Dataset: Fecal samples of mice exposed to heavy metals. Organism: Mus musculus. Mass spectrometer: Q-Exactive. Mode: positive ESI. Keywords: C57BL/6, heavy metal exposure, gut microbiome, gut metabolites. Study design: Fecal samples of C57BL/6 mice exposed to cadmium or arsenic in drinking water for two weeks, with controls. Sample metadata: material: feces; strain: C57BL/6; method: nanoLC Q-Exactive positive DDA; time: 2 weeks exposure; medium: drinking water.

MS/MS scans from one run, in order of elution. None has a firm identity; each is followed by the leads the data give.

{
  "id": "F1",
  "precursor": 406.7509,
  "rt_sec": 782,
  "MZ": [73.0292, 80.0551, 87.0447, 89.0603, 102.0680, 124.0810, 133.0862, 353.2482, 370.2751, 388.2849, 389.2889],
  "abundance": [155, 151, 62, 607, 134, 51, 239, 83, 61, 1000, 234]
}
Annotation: Fragments with one fitting formula: 89.0603 C4H9O2+, 87.0447 C4H7O2+, 73.0292 C3H5O2+. Often a marker: 89.0603 (polyethylene glycol unit); isomers are possible.

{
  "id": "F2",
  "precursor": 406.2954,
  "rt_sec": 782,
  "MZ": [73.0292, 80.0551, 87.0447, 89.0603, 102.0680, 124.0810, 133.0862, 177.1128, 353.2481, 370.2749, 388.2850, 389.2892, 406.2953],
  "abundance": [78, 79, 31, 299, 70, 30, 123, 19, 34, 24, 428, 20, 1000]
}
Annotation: Fragments with one fitting formula: 89.0603 C4H9O2+, 87.0447 C4H7O2+, 73.0292 C3H5O2+. Often a marker: 89.0603 (polyethylene glycol unit); isomers are possible.

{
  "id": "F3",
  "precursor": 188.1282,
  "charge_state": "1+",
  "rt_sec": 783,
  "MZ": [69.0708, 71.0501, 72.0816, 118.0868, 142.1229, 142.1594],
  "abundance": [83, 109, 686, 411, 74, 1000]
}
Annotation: Ion C9H18NO3+, likely [M+H]+ of C9H17NO3; structure open. Likely class: Carboxylic acids and derivatives.
Peak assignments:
  m/z 69.0708 C5H9+
  m/z 71.0501 C4H7O+
  m/z 72.0816 C4H10N+
  m/z 118.0868 C5H12NO2+
  m/z 142.1229 C8H16NO+

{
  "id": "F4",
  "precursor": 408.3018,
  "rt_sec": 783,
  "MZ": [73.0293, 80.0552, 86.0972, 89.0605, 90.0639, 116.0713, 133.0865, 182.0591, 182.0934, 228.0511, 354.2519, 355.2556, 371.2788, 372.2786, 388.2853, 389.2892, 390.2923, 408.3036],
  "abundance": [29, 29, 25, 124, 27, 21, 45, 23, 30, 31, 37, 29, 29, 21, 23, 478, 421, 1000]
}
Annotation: Losses from the precursor: H2O to 390.2923. Fragments with one fitting formula: 133.0865 C6H13O3+, 89.0605 C4H9O2+, 86.0972 C5H12N+, 73.0293 C3H5O2+. Often a marker: 89.0605 (polyethylene glycol unit); isomers are possible.

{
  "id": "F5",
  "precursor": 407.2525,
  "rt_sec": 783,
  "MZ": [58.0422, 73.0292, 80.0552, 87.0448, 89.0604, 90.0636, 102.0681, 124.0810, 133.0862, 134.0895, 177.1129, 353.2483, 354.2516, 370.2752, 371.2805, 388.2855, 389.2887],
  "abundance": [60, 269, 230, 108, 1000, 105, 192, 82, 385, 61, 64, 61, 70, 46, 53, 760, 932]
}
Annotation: Fragments with one fitting formula: 89.0604 C4H9O2+, 87.0448 C4H7O2+, 73.0292 C3H5O2+. Often a marker: 89.0604 (polyethylene glycol unit); isomers are possible.

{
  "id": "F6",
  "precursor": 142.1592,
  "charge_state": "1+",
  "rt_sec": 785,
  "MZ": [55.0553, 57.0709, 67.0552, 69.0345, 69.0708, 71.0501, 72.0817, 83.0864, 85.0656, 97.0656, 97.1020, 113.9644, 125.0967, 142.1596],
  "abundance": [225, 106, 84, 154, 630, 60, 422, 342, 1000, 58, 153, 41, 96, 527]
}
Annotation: Composition C9H20N+; not identified further. Likely class: Organonitrogen compounds.
Peak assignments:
  m/z 55.0553 C4H7+
  m/z 57.0709 C4H9+
  m/z 67.0552 C5H7+
  m/z 69.0708 C5H9+
  m/z 72.0817 C4H10N+
  m/z 83.0864 C6H11+
  m/z 97.1020 C7H13+
  m/z 142.1596 C9H20N+ (precursor)

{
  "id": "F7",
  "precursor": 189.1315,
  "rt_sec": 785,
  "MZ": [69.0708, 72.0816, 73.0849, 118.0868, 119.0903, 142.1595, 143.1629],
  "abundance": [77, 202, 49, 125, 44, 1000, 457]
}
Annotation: Composition C9H18NO3+; not identified further. What was isolated is the M+1 isotope of that ion.

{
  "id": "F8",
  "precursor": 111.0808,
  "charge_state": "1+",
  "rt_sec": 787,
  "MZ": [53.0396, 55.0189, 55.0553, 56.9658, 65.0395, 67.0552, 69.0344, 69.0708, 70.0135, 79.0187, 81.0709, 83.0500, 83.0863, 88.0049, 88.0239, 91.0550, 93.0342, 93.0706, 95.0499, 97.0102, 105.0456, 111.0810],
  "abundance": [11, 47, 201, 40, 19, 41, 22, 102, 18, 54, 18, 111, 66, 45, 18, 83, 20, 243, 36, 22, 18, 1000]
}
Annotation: Ion C7H11O+, likely [M+H]+ of C7H10O; structure open.
Peak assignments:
  m/z 53.0396 C4H5+
  m/z 55.0189 C3H3O+
  m/z 55.0553 C4H7+
  m/z 65.0395 C5H5+
  m/z 67.0552 C5H7+
  m/z 69.0344 C4H5O+
  m/z 69.0708 C5H9+
  m/z 81.0709 C6H9+
  m/z 83.0500 C5H7O+
  m/z 83.0863 C6H11+
  m/z 93.0706 C7H9+
  m/z 95.0499 C6H7O+
  m/z 111.0810 C7H11O+ (precursor)

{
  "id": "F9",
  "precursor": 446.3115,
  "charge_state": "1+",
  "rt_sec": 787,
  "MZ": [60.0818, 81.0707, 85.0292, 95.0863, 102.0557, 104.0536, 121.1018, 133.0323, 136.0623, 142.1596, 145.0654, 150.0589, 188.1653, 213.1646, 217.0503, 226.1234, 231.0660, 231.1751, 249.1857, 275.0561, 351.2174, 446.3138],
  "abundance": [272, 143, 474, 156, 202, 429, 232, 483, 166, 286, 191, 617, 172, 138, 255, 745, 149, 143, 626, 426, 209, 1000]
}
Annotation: Fragments with one fitting formula: 142.1596 C9H20N+, 136.0623 C5H6N5+, 121.1018 C9H13+, 102.0557 C4H8NO2+, 95.0863 C7H11+, 85.0292 C4H5O2+, 81.0707 C6H9+. Often a marker: 136.0623 (protonated adenine), 85.0292 (the acylcarnitine marker); isomers are possible.

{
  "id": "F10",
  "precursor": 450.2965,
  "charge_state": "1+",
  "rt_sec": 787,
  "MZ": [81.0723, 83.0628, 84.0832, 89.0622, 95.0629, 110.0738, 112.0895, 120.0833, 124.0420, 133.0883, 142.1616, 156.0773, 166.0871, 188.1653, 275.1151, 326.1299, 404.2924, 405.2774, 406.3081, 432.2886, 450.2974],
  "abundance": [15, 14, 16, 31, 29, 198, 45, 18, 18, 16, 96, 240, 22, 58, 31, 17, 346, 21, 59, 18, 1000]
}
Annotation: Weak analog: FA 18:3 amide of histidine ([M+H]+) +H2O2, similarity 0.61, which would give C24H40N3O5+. Tentative formulas, best first: C24H40N3O5+ (score 0.71, explains 61%). Top candidate: [M+H]+ of C24H39N3O5. If C24H40N3O5+: peaks explained: 432.2886 C24H38N3O4+, 406.3081 C23H40N3O3+, 405.2774 C23H37N2O4+, 404.2924 C23H38N3O3+, 188.1653 C10H22NO2+, 166.0871 C9H12NO2+, 156.0773 C6H10N3O2+. Losses from the precursor: CO2 to 406.3081, CH2O2 to 404.2924.

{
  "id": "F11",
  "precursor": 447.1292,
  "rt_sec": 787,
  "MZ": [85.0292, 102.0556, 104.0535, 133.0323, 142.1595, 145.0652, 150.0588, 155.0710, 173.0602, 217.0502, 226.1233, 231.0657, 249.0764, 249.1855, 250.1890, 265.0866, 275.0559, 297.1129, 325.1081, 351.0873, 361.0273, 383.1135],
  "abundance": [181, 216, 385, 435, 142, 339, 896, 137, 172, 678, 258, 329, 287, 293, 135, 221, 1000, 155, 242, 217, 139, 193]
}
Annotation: Losses from the precursor: CH2O2 + H2O to 383.1135. Fragments with one fitting formula: 155.0710 C8H11O3+, 142.1595 C9H20N+, 102.0556 C4H8NO2+, 85.0292 C4H5O2+.

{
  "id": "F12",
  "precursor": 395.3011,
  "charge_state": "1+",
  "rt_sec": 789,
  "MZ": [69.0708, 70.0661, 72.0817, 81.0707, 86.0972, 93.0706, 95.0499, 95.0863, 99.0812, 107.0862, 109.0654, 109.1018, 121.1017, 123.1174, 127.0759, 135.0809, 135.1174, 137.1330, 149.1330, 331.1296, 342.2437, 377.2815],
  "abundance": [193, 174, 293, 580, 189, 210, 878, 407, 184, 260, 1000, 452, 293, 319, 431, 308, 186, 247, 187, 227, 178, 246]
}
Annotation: Fragments with one fitting formula: 149.1330 C11H17+, 137.1330 C10H17+, 135.1174 C10H15+, 135.0809 C9H11O+, 127.0759 C7H11O2+, 123.1174 C9H15+, 121.1017 C9H13+, 109.1018 C8H13+, 109.0654 C7H9O+, 107.0862 C8H11+, 99.0812 C6H11O+, 95.0863 C7H11+, 95.0499 C6H7O+, 93.0706 C7H9+, 86.0972 C5H12N+, 81.0707 C6H9+, 72.0817 C4H10N+, 70.0661 C4H8N+, 69.0708 C5H9+. Often a marker: 86.0972 (leucine or isoleucine immonium), 70.0661 (proline immonium); isomers are possible.

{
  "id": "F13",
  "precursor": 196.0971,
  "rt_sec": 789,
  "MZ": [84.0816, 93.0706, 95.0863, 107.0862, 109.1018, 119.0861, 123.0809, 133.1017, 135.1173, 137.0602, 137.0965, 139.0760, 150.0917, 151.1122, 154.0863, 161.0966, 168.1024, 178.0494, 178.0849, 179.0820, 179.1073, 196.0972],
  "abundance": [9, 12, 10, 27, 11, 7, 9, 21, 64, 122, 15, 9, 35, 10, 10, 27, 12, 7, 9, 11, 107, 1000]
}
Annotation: Ion C10H14NO3+, likely [M+H]+ of C10H13NO3; structure open.

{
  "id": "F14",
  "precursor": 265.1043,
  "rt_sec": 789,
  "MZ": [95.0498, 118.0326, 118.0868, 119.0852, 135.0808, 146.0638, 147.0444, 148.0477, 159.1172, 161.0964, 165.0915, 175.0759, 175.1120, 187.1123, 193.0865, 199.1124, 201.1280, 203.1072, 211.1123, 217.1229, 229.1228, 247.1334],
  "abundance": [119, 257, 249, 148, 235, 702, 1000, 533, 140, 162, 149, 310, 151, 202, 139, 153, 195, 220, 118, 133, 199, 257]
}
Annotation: Best ion formula, uncertain: C12H18NaO5+. Another ion of the same compound would help confirm this. Some main peaks are unassigned, so the spectrum may be mixed.

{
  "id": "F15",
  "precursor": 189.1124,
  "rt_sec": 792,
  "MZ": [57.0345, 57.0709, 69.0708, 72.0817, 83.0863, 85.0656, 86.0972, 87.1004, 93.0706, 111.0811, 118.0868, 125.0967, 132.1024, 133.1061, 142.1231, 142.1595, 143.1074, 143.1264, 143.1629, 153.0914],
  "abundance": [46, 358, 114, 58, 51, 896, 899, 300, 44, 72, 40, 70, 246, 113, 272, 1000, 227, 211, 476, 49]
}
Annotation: Losses from the precursor: CH2O2 to 143.1074, C5H8O4 to 57.0709. Fragments with one fitting formula: 143.1074 C8H15O2+, 132.1024 C6H14NO2+, 125.0967 C8H13O+, 111.0811 C7H11O+, 86.0972 C5H12N+, 85.0656 C5H9O+, 83.0863 C6H11+, 72.0817 C4H10N+, 69.0708 C5H9+. Often a marker: 86.0972 (leucine or isoleucine immonium); isomers are possible.
